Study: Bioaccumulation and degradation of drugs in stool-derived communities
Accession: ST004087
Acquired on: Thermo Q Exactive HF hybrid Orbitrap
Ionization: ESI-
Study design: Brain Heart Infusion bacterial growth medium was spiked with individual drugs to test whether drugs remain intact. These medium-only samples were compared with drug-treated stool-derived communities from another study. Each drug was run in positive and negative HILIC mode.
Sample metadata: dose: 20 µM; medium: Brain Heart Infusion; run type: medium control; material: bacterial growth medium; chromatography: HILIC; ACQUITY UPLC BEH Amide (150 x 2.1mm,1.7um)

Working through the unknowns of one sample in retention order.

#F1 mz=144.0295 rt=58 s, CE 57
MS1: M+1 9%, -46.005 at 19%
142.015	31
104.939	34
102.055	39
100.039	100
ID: Tentative composition C5H6NO4-.

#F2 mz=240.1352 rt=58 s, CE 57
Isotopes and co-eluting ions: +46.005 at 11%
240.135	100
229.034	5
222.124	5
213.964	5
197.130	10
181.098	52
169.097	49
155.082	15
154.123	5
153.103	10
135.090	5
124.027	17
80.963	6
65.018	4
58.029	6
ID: Tentatively CC(C)CC1NC(=O)C(CCC(N)=O)NC1=O or a related isomer (C11H19N3O3, [M-H]-). Likely class: Carboxylic acids and derivatives.
Peak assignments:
58.029 C2H4NO- (C9H14N2O2 lost)
153.103 C8H13N2O- (C3H5NO2 lost)
154.123 C9H16NO- (C2H2N2O2 lost)
155.082 C7H11N2O2- (C4H7NO lost)
169.097 C8H13N2O2- (C3H5NO lost)
181.098 C9H13N2O2- (C2H5NO lost)
222.124 C11H16N3O2- (H2O lost)
240.135 precursor
Candidates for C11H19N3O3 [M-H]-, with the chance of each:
0.52 CC(C)CC1NC(=O)C(CCC(N)=O)NC1=O
0.03 3-(5-butan-2-yl-3,6-dioxopiperazin-2-yl)propanamide, CCC(C)C1NC(=O)C(CCC(N)=O)NC1=O (in silico)
0.45 not listed

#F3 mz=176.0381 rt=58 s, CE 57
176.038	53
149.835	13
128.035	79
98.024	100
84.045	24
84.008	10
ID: [M-H]- of C6H11NO3S, probably N-formyl-l-methionine, CSCCC(NC=O)C(=O)O. Likely class: Carboxylic acids and derivatives.
Peak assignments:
84.008 C3H2NO2- (C3H8OS lost)
84.045 C4H6NO- (C2H4O2S lost)
98.024 C4H4NO2- (C2H6OS lost)
128.035 C5H6NO3- (CH4S lost)
176.038 precursor
Candidates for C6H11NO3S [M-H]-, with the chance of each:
0.74 N-formyl-l-methionine, CSCCC(NC=O)C(=O)O
0.26 not listed

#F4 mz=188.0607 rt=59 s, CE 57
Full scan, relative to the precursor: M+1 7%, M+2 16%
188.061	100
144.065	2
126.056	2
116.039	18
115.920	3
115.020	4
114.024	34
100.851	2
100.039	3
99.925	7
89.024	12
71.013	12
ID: Unassigned.

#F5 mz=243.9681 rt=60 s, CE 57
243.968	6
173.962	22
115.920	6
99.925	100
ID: Likely inorganic or metal-containing ion.

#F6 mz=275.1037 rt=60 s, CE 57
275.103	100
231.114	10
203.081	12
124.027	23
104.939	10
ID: Tentative composition C14H15N2O4-.
Peak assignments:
203.081 C11H11N2O2- (C3H4O2 lost)
231.114 C13H15N2O2- (CO2 lost)
275.103 precursor
Candidates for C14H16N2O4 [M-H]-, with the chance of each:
0.08 O=C(O)CCC1NC(=O)N(CCc2ccccc2)C1=O
0.04 CC(c1ccccc1)N1C(=O)NC(CCC(=O)O)C1=O
0.88 not listed

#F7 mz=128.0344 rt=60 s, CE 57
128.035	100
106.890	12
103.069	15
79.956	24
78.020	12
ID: Tentative composition C5H6NO3-.

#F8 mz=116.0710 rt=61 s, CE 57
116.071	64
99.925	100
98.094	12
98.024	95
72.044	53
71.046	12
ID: Tentative composition C5H10NO2-. The spectrum may be mixed.

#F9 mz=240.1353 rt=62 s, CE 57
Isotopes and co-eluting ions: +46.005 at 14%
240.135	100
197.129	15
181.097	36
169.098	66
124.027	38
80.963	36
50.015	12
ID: Tentatively CC(C)CC1NC(=O)C(CCC(N)=O)NC1=O or a related isomer (C11H19N3O3, [M-H]-). Likely class: Carboxylic acids and derivatives.
Peak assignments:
169.098 C8H13N2O2- (C3H5NO lost)
181.097 C9H13N2O2- (C2H5NO lost)
197.129 C10H17N2O2- (HNCO lost)
240.135 precursor
Candidates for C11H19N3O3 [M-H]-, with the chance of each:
0.50 CC(C)CC1NC(=O)C(CCC(N)=O)NC1=O
0.03 3-(5-butan-2-yl-3,6-dioxopiperazin-2-yl)propanamide, CCC(C)C1NC(=O)C(CCC(N)=O)NC1=O (in silico)
0.47 not listed

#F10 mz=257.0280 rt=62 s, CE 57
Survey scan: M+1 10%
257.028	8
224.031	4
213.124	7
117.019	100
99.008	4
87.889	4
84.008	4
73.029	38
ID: Tentative composition C10H9O8-. A better scan would help confirm this.
Peak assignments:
73.029 C3H5O2- (C7H4O6 lost)
117.019 C4H5O4- (C6H4O4 lost)
257.028 precursor

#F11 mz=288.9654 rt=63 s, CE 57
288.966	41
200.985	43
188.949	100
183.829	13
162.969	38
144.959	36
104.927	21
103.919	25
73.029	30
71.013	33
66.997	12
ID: Likely inorganic or metal-containing ion.

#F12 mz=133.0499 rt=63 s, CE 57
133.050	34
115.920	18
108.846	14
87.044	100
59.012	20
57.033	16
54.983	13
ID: Tentative composition C5H9O4-.
Peak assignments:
57.033 C3H5O- (C2H4O3 lost)
59.012 C2H3O2- (C3H6O2 lost)
87.044 C4H7O2- (CH2O2 lost)
133.050 precursor

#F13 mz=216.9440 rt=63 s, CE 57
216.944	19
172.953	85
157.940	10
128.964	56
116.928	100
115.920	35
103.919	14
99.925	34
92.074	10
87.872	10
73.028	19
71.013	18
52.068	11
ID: Likely inorganic or metal-containing ion.

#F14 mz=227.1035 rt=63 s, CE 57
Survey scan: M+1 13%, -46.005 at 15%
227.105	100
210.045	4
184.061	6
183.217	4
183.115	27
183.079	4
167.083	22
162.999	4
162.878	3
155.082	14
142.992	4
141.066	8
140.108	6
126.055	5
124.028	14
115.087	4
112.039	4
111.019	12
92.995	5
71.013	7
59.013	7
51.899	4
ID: Unknown.

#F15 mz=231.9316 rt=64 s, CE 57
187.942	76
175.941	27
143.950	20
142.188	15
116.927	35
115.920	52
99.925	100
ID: Likely inorganic or metal-containing ion.
